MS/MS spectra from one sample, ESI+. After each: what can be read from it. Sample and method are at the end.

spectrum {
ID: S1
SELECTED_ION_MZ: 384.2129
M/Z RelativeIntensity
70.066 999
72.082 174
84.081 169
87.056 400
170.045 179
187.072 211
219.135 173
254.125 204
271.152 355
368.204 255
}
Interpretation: Small ions: 87.056 C3H7N2O+, 84.081 C5H10N+, 72.082 C4H10N+, 70.066 C4H8N+. Observed at 422 s.

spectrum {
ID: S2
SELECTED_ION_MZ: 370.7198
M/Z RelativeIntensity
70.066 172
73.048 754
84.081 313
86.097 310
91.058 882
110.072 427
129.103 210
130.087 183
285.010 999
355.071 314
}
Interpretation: Small ions: 110.072 C5H8N3+, 86.097 C5H12N+, 84.081 C5H10N+, 70.066 C4H8N+. Observed at 420 s.

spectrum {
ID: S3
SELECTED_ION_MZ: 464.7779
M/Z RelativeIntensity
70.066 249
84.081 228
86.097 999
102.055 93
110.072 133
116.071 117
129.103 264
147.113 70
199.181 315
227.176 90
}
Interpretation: Small ions: 147.113 C6H15N2O2+, 116.071 C5H10NO2+, 110.072 C5H8N3+, 102.055 C4H8NO2+, 86.097 C5H12N+, 84.081 C5H10N+, 70.066 C4H8N+. Observed at 419 s.

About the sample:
Species: Mus musculus
MS platform: Q-Exactive
Study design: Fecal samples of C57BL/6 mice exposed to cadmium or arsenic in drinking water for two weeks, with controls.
Material: feces
Time: 2 weeks exposure
Strain: C57BL/6
Method: nanoLC Q-Exactive positive DDA
Medium: drinking water
Title: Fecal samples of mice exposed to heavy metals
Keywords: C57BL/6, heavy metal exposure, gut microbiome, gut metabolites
